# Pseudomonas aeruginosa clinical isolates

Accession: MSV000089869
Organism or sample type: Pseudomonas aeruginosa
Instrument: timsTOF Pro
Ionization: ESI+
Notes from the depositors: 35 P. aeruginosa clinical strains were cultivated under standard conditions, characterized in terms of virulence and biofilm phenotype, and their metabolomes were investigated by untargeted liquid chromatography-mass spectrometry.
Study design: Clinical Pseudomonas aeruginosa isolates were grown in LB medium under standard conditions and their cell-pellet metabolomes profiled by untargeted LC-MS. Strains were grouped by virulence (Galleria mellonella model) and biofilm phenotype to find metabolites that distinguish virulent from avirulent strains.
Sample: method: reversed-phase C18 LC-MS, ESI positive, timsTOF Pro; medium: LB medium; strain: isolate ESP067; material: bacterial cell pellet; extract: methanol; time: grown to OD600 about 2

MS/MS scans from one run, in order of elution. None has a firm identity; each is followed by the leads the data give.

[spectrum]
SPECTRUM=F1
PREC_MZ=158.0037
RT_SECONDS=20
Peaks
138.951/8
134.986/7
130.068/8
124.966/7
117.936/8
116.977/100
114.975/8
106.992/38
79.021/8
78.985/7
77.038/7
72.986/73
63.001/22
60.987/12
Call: Reads as inorganic or metal-containing ion.

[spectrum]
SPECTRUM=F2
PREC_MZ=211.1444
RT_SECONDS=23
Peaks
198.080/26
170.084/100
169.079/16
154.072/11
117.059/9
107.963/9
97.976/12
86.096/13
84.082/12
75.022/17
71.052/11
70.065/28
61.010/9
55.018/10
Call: Ion formula probably C11H19N2O2+. Some main peaks are unassigned, so the spectrum may be mixed.

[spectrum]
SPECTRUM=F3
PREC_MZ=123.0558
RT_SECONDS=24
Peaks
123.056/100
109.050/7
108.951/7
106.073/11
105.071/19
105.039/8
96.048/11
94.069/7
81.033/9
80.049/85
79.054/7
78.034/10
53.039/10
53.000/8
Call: [M+H]+ of C6H6N2O, probably Nicotinamide, NC(=O)c1cccnc1. Class: Pyridines and derivatives. This scan alone may not settle the call.
Assigned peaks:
- 53.039 C4H5+ loss of C2H2N2O
- 78.034 C5H4N+ loss of CH3NO
- 80.049 C5H6N+ loss of HNCO
- 81.033 C5H5O+ loss of CH2N2
- 123.056 C6H7N2O+ precursor
Structure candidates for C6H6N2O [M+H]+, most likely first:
- Nicotinamide, NC(=O)c1cccnc1, p=0.84
- not listed, p=0.16

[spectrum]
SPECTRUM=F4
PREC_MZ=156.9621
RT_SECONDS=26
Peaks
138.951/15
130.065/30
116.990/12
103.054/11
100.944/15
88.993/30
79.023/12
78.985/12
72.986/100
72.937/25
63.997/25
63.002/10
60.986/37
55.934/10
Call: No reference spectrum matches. Formula: undetermined. Losses from the precursor: H2O to 138.951.

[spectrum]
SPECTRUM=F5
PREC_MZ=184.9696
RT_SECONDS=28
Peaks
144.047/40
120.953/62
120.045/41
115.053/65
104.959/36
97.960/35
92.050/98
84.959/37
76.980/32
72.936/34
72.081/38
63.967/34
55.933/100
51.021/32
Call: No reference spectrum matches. Formula: undetermined. Losses from the precursor: CH2O2 + H2O to 120.953.

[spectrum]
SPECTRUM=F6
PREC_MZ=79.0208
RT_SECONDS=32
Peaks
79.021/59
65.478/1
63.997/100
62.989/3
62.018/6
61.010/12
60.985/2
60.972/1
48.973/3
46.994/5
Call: [M+H]+ of C2H6OS, probably Dimethyl sulfoxide, C[S+](C)[O-].
Assigned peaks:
- 61.010 C2H5S+ loss of H2O
- 79.021 C2H7OS+ precursor
Structure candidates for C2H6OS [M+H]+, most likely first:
- Dimethyl sulfoxide, C[S+](C)[O-], p=0.78
- not listed, p=0.22

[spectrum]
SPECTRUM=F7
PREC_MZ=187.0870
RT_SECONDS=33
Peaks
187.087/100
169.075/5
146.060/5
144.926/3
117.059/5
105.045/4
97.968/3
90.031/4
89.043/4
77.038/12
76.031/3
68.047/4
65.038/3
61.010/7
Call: Ion formula probably C11H11N2O+.

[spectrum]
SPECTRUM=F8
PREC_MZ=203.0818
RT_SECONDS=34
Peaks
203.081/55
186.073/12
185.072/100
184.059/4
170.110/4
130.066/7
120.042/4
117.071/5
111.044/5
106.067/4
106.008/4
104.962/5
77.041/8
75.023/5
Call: [M+H]+ of C11H10N2O2; best candidate, uncertain: Vasicinone, O=c1c2ccccc2nc2n1CCC2O. This scan alone may not settle the call.
Assigned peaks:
- 111.044 C6H7O2+ loss of C5H4N2
- 130.066 C9H8N+ loss of C2H3NO2
- 185.072 C11H9N2O+ loss of H2O
- 203.081 C11H11N2O2+ precursor
Structure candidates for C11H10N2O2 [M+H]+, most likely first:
- Vasicinone, O=c1c2ccccc2nc2n1CCC2O, p=0.57
- not listed, p=0.43

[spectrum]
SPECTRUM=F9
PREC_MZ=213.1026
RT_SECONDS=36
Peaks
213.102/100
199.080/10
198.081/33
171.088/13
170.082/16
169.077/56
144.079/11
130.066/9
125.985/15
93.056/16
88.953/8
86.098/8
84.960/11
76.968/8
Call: Likely formula C13H12N2O ([M+H]+, ion C13H13N2O+).

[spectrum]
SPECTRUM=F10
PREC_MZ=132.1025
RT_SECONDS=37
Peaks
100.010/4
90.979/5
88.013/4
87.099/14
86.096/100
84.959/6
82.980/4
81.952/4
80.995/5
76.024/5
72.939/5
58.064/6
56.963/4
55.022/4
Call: [M+H]+ of C6H13NO2; probably Isoleucine, CCC(C)C(N)C(=O)O or a near isomer. Class: Carboxylic acids and derivatives. This scan alone may not settle the call.
Assigned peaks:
- 86.096 C5H12N+ loss of CH2O2
Structure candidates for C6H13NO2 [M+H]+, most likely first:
- Isoleucine, CCC(C)C(N)C(=O)O, p=0.77
- not listed, p=0.23

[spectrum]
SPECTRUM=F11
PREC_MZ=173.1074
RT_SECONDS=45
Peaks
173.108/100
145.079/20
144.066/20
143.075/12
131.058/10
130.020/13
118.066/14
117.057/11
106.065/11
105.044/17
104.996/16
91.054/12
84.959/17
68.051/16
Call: Ion formula probably C11H13N2+.

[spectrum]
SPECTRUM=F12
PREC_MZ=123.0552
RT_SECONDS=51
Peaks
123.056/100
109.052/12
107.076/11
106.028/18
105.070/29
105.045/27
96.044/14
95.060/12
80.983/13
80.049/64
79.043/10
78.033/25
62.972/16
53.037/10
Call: [M+H]+ of C6H6N2O, probably Nicotinamide, NC(=O)c1cccnc1. Class: Pyridines and derivatives. This scan alone may not settle the call.
Assigned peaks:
- 78.033 C5H4N+ loss of CH3NO
- 80.049 C5H6N+ loss of HNCO
- 95.060 C5H7N2+ loss of CO
- 96.044 C5H6NO+ loss of HCN
- 105.045 C6H5N2+ loss of H2O
- 123.056 C6H7N2O+ precursor
Structure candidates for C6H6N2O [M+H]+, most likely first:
- Nicotinamide, NC(=O)c1cccnc1, p=0.86
- not listed, p=0.14

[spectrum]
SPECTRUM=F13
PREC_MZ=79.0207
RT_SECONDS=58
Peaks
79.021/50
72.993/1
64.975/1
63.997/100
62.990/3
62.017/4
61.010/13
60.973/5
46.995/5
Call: [M+H]+ of C2H6OS, probably Dimethyl sulfoxide, C[S+](C)[O-].
Assigned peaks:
- 46.995 CH3S+ loss of CH4O
- 61.010 C2H5S+ loss of H2O
- 79.021 C2H7OS+ precursor
Structure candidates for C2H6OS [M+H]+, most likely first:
- Dimethyl sulfoxide, C[S+](C)[O-], p=0.78
- not listed, p=0.22

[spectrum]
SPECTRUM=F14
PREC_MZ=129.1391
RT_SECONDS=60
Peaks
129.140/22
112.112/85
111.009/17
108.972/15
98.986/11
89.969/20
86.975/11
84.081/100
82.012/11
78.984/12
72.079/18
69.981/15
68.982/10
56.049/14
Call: Ion formula probably C7H17N2+.
Assigned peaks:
- 56.049 C3H6N+ loss of C4H11N
- 84.081 C5H10N+ loss of C2H7N
- 112.112 C7H14N+ loss of NH3
- 129.140 C7H17N2+ precursor

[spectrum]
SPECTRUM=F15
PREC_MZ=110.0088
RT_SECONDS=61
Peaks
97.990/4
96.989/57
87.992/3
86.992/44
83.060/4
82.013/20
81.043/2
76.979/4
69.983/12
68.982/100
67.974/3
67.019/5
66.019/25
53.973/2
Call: Probably not a sample metabolite as such: magnesium adduct ion, MgC3H4NO2+.

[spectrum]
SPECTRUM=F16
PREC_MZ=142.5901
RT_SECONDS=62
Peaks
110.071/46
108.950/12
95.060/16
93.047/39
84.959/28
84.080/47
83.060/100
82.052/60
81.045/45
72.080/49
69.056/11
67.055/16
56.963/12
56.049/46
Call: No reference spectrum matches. Formula: undetermined.

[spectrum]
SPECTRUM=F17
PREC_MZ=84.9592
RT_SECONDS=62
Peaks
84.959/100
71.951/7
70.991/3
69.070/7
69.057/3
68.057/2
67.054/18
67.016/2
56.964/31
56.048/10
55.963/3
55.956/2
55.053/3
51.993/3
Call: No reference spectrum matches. Formula: undetermined. Losses from the precursor: CO to 56.964.

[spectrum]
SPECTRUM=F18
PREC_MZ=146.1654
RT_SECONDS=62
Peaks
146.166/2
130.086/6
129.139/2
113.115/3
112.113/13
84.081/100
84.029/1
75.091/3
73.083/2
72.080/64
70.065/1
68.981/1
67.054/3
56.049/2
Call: [M+H]+ of C7H19N3, probably spermidine, NCCCCNCCCN. Some main peaks are unassigned, so the spectrum may be mixed.

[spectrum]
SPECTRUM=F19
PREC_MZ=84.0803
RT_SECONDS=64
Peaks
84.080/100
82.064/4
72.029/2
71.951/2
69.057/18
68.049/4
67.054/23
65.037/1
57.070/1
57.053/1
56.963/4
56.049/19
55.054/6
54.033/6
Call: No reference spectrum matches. Formula: undetermined. Losses from the precursor: NH3 to 67.054, C2H4 to 56.049. Small ions: 67.054 C5H7+, 57.070 C4H9+, 55.054 C4H7+, 54.033 C3H4N+.

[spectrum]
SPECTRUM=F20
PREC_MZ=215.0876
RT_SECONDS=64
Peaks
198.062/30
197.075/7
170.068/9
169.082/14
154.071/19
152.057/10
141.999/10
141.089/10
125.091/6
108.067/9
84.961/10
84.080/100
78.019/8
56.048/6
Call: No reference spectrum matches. Candidate ion formulas, none certain: C5H15N2O7+, score 0.48. Losses from the precursor: NH3 to 198.062, CH2O2 to 169.082.

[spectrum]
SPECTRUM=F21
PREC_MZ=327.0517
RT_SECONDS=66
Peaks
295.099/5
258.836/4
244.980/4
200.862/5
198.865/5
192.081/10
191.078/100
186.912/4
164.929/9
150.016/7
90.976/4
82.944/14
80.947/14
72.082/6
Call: Reads as inorganic or metal-containing ion.

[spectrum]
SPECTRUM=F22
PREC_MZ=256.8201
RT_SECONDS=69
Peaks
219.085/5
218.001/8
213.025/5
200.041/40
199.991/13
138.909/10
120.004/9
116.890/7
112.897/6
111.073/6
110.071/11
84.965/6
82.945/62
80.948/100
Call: Reads as inorganic or metal-containing ion.

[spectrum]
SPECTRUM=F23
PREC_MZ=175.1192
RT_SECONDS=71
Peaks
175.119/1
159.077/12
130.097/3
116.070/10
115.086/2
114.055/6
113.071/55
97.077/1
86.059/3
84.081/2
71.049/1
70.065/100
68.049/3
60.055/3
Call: [M+H]+ of C6H14N4O2, probably Arginine, NC(N)=NCCCC(N)C(=O)O. Class: Carboxylic acids and derivatives.
Assigned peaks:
- 70.065 C4H8N+
- 113.071 C5H9N2O+ loss of CH6N2O
- 114.055 C5H8NO2+ loss of CH7N3
- 116.070 C5H10NO2+ (piece *CCCC(N)C(=O)O)
- 175.119 C6H15N4O2+ precursor
Structure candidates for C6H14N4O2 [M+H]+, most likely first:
- Arginine, NC(N)=NCCCC(N)C(=O)O, p=0.86
- not listed, p=0.14

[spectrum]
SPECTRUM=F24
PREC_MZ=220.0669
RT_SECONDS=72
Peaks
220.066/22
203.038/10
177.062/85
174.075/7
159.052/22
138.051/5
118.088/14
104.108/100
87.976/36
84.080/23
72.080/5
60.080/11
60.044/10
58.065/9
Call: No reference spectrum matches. Formula: undetermined. Losses from the precursor: HNCO to 177.062. Small ions: 84.080 C5H10N+.

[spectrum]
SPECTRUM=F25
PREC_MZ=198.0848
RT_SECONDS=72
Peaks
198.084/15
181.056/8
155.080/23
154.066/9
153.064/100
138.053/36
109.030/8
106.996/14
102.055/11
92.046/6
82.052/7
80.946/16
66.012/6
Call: [M+Na]+ of C6H13N3O3, probably Citrulline, NC(=O)NCCCC(N)C(=O)O. Class: Carboxylic acids and derivatives. This scan alone may not settle the call.
Assigned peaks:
- 102.055 C4H8NO2+ (piece *CCC(N)C(=O)O)
- 138.053 C5H9NNaO2+ loss of CH4N2O
- 153.064 C5H10N2NaO2+ loss of CH3NO
- 198.084 C6H13N3NaO3+ precursor
Structure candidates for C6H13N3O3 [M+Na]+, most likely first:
- Citrulline, NC(=O)NCCCC(N)C(=O)O, p=0.83
- not listed, p=0.17

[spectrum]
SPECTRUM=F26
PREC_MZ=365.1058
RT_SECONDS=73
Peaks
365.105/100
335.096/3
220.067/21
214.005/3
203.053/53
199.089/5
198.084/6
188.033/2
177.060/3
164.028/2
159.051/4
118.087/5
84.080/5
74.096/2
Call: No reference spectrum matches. Formula: undetermined. Losses from the precursor: C6H10O5 to 203.053. Small ions: 118.087 C5H12NO2+, 84.080 C5H10N+.

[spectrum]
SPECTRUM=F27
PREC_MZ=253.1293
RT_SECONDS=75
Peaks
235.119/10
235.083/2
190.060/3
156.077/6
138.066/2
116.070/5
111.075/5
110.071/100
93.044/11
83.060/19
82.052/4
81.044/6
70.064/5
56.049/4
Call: [M+H]+ of C11H16N4O3; a weak lead is Histidylproline, NC(Cc1c[nH]cn1)C(=O)N1CCCC1C(=O)O or something close to it. Class: Carboxylic acids and derivatives.
Assigned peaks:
- 70.064 C4H8N+
- 81.044 C4H5N2+
- 83.060 C4H7N2+
- 93.044 C5H5N2+
- 110.071 C5H8N3+
- 116.070 C5H10NO2+
- 156.077 C6H10N3O2+ loss of C5H7NO
- 235.119 C11H15N4O2+ loss of H2O
Structure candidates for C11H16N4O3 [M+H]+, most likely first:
- Histidylproline, NC(Cc1c[nH]cn1)C(=O)N1CCCC1C(=O)O, p=0.43
- Pro-His, O=C(O)C(Cc1cnc[nH]1)NC(=O)C1CCCN1, p=0.03
- not listed, p=0.54

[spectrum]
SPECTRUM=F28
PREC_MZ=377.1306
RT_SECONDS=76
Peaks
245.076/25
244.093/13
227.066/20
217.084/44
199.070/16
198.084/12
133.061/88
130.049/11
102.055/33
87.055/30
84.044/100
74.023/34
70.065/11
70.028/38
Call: [M+H]+ of C13H20N4O9; a weak lead is Asp-Glu-Asn, NC(=O)CC(NC(=O)C(CCC(=O)O)NC(=O)C(N)CC(=O)O)C(=O)O or something close to it.
Assigned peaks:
- 70.028 C3H4NO+
- 70.065 C4H8N+
- 74.023 C2H4NO2+
- 84.044 C4H6NO+
- 87.055 C3H7N2O+
- 102.055 C4H8NO2+
- 130.049 C5H8NO3+
- 133.061 C4H9N2O3+
- 227.066 C9H11N2O5+
- 244.093 C9H14N3O5+
- 245.076 C9H13N2O6+
Structure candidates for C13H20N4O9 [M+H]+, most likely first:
- Asp-Glu-Asn, NC(=O)CC(NC(=O)C(CCC(=O)O)NC(=O)C(N)CC(=O)O)C(=O)O, p=0.39
- not listed, p=0.61

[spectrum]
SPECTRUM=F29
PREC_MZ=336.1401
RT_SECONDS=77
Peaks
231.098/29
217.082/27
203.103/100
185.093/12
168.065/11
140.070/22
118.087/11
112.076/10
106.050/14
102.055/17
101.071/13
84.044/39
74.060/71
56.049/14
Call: [M+H]+ of C12H21N3O8; a weak lead is Thr-Glu-Ser, CC(O)C(N)C(=O)NC(CCC(=O)O)C(=O)NC(CO)C(=O)O or something close to it. Class: Polypeptides.
Assigned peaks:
- 56.049 C3H6N+
- 74.060 C3H8NO+
- 84.044 C4H6NO+
- 101.071 C4H9N2O+
- 102.055 C4H8NO2+
- 106.050 C3H8NO3+
- 112.076 C6H10NO+
- 118.087 C5H12NO2+
- 140.070 C7H10NO2+
- 168.065 C8H10NO3+
- 185.093 C8H13N2O3+
- 203.103 C8H15N2O4+
- 217.082 C8H13N2O5+
- 231.098 C9H15N2O5+
Structure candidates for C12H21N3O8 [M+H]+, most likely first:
- Thr-Glu-Ser, CC(O)C(N)C(=O)NC(CCC(=O)O)C(=O)NC(CO)C(=O)O, p=0.38
- not listed, p=0.62
